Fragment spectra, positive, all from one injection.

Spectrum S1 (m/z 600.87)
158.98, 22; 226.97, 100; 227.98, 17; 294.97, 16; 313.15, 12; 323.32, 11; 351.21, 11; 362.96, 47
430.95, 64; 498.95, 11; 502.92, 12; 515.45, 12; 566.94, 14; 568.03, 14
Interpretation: Likely inorganic or metal-containing ion. This scan alone may not settle the call. Retention time: 11.6 min.

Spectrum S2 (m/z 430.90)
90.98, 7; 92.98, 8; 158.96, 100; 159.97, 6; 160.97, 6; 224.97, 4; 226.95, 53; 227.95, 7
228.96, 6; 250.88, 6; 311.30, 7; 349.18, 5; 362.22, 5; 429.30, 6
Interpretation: Likely inorganic or metal-containing ion. Retention time: 10.5 min.

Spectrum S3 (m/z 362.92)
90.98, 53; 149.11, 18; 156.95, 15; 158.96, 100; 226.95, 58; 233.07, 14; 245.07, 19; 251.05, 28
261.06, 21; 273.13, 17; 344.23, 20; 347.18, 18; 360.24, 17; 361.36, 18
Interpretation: Likely inorganic or metal-containing ion. This scan alone may not settle the call. Retention time: 10.2 min.

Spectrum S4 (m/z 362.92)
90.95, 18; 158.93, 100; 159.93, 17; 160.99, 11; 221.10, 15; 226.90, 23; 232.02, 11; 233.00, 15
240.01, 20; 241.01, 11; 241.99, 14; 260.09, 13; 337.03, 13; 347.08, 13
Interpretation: Likely inorganic or metal-containing ion. This scan alone may not settle the call. Retention time: 10.8 min.

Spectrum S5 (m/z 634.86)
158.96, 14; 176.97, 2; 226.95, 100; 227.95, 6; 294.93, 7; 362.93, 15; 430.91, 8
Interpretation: Likely inorganic or metal-containing ion. Retention time: 11.2 min.

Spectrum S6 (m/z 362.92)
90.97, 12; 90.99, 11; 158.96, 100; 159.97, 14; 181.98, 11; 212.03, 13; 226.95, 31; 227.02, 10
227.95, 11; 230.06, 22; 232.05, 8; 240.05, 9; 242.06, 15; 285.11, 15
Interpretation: Likely inorganic or metal-containing ion. This scan alone may not settle the call. Retention time: 11.3 min.

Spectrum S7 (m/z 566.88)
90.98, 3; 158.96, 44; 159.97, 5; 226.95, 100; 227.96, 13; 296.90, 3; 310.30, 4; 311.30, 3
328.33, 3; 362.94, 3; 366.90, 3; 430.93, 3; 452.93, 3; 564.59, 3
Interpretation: Likely inorganic or metal-containing ion. Retention time: 10.2 min.

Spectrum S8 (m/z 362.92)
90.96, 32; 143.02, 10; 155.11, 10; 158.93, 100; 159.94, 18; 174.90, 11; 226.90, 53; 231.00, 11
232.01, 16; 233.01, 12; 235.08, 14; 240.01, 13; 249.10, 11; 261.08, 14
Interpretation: Likely inorganic or metal-containing ion. This scan alone may not settle the call. Retention time: 13.0 min.

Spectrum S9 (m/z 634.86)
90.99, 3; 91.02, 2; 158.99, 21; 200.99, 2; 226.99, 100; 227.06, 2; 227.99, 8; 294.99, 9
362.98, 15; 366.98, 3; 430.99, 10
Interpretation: Likely inorganic or metal-containing ion. Retention time: 11.7 min.

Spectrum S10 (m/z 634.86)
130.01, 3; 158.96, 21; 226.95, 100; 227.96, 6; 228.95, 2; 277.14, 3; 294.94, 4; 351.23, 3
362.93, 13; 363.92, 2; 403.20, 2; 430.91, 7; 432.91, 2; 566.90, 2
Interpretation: Likely inorganic or metal-containing ion. Retention time: 10.6 min.

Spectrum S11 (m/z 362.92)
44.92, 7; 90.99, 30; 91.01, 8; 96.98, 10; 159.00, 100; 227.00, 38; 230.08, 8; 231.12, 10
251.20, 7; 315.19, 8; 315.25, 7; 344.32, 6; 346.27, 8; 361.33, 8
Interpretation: Likely inorganic or metal-containing ion. This scan alone may not settle the call. Retention time: 12.4 min.

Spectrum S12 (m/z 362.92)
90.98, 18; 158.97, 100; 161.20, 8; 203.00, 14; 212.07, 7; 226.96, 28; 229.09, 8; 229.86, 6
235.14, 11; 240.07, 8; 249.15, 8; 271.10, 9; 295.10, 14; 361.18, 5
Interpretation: Likely inorganic or metal-containing ion. This scan alone may not settle the call. Retention time: 11.9 min.

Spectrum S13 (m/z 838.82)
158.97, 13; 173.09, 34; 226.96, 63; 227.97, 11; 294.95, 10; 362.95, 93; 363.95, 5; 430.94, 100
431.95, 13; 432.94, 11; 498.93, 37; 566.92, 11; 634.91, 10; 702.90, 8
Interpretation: Likely salt cluster ion: C9H11N2O25Na11K+. This scan alone may not settle the call. Retention time: 11.9 min.

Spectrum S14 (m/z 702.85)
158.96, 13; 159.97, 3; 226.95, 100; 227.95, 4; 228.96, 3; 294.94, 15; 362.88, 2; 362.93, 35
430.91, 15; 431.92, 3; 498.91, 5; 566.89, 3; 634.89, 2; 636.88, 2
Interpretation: Likely salt cluster ion: C7H9N2O21Na9K+. Retention time: 11.3 min.

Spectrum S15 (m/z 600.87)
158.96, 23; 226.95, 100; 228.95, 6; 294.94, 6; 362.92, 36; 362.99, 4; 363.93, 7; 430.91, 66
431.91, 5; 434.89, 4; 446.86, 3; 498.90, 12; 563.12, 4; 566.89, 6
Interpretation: Likely inorganic or metal-containing ion. Retention time: 13.2 min.

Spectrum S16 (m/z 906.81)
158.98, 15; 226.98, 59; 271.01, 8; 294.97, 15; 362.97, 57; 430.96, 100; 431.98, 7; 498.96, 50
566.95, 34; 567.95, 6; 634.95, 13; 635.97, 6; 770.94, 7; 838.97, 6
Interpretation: Likely salt cluster ion: C10H15O27S2Na12+. This scan alone may not settle the call. Retention time: 12.7 min.

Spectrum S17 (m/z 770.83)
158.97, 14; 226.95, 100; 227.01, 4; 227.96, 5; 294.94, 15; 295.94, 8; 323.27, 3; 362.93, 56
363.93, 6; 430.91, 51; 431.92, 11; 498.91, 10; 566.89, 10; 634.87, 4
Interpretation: Likely salt cluster ion: C8H13O23S2Na10+. This scan alone may not settle the call. Retention time: 11.4 min.

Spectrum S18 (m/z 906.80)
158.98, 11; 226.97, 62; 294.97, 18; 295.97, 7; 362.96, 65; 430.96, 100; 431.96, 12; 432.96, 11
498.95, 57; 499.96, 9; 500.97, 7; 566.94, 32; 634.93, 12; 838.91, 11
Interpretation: Likely salt cluster ion: C10H15O27S2Na12+. This scan alone may not settle the call. Retention time: 11.6 min.

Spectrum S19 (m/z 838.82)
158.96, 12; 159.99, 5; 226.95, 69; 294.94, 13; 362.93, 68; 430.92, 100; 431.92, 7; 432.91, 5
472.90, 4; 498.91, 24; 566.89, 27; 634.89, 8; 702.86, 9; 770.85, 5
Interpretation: Likely salt cluster ion: C9H11N2O25Na11K+. Retention time: 11.3 min.

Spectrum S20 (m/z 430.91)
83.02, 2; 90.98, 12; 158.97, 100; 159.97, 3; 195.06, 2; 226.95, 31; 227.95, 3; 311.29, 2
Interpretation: Likely inorganic or metal-containing ion. Retention time: 13.2 min.

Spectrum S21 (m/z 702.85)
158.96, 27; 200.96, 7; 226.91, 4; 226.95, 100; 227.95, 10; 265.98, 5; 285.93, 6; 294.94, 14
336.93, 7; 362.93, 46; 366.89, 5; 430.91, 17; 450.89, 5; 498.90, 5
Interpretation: Likely salt cluster ion: C7H9N2O21Na9K+. Retention time: 10.2 min.

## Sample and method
Acquired on: maXis
Method: maXis qTOF LC-MS
Run type: blank
Study: Papua New Guinea pH gradient ARMS
